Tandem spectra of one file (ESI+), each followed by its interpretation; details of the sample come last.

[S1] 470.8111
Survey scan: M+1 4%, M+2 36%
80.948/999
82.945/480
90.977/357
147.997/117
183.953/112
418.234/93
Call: Reads as inorganic or metal-containing ion. Retention 8.4 min. Collision energy 50.

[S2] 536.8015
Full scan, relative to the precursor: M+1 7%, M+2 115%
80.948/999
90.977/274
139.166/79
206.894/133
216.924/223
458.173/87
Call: Reads as inorganic or metal-containing ion. Retention 8.4 min. Collision energy 50.

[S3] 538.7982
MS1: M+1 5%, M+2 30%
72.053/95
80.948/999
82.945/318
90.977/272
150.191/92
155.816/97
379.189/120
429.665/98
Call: Reads as inorganic or metal-containing ion. Retention 8.4 min. Collision energy 50.

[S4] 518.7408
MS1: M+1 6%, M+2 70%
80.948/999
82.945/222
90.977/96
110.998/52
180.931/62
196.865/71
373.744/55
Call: Reads as inorganic or metal-containing ion. Retention 8.4 min. Collision energy 50.

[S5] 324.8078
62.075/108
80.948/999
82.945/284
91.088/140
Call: Reads as inorganic or metal-containing ion. Retention 8.4 min. Collision energy 50.

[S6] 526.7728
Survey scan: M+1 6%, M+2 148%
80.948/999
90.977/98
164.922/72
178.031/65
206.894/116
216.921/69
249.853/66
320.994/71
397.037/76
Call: Reads as inorganic or metal-containing ion. Retention 8.4 min. Collision energy 50.

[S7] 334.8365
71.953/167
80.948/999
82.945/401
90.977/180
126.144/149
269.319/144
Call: Reads as inorganic or metal-containing ion. This scan alone may not settle the call. Retention 8.4 min. Collision energy 50.

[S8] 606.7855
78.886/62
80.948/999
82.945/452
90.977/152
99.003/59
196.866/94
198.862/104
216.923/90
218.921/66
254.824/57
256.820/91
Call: Reads as inorganic or metal-containing ion. Retention 8.4 min. Collision energy 50.

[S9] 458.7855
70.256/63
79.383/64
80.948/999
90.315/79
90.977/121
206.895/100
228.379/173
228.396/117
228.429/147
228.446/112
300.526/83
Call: Reads as inorganic or metal-containing ion. Retention 8.4 min. Collision energy 50.

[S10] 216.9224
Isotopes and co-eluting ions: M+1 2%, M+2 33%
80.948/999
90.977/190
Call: Likely salt cluster ion: C2O2ClF3Na3+. Retention 8.4 min. Collision energy 50.

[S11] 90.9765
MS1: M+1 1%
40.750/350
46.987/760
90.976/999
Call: Reads as inorganic or metal-containing ion. This scan alone may not settle the call. Retention 8.4 min. Collision energy 50.

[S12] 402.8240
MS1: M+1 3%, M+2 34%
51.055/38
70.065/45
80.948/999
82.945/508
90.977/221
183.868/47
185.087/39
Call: Reads as inorganic or metal-containing ion. This scan alone may not settle the call. Retention 8.4 min. Collision energy 50.

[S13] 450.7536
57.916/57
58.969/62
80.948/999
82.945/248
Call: Reads as inorganic or metal-containing ion. This scan alone may not settle the call. Retention 8.4 min. Collision energy 50.

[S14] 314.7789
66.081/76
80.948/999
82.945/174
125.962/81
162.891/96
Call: Reads as inorganic or metal-containing ion. Retention 8.4 min. Collision energy 50.

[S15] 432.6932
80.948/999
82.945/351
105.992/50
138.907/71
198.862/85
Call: Reads as inorganic or metal-containing ion. This scan alone may not settle the call. Retention 8.4 min. Collision energy 50.

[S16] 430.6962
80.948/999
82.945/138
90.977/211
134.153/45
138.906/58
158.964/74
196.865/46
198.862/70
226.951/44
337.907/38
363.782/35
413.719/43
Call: Reads as inorganic or metal-containing ion. Retention 8.4 min. Collision energy 50.

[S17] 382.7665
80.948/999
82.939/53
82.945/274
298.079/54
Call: Reads as inorganic or metal-containing ion. Retention 8.4 min. Collision energy 50.

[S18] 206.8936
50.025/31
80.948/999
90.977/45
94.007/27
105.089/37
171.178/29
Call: Reads as inorganic or metal-containing ion. Retention 8.4 min. Collision energy 50.

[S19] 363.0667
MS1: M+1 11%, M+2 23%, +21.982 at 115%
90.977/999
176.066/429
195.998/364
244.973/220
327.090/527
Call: Reads as inorganic or metal-containing ion. This scan alone may not settle the call. Retention 8.4 min. Collision energy 50.

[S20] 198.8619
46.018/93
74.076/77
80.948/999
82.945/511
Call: Reads as inorganic or metal-containing ion. Retention 8.4 min. Collision energy 50.

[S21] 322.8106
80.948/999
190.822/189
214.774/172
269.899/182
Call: Reads as inorganic or metal-containing ion. Retention 8.4 min. Collision energy 50.

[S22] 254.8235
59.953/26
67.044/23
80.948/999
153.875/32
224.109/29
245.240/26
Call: Reads as inorganic or metal-containing ion. Retention 8.4 min. Collision energy 50.

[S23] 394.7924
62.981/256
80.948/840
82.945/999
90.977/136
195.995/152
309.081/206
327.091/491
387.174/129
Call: Reads as inorganic or metal-containing ion. Retention 8.4 min. Collision energy 50.

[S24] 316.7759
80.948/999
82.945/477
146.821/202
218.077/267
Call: Reads as inorganic or metal-containing ion. Retention 8.4 min. Collision energy 50.

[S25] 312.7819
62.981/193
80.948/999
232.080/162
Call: Likely salt cluster ion: Cl5Na6+. Retention 8.4 min. Collision energy 50.

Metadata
Species: Escherichia coli
Instrument: Thermo Orbitrap Exploris 240
Material: culture supernatant
Treatment: untreated growth control
Strain: clinical isolate
Time: 4 h
Project: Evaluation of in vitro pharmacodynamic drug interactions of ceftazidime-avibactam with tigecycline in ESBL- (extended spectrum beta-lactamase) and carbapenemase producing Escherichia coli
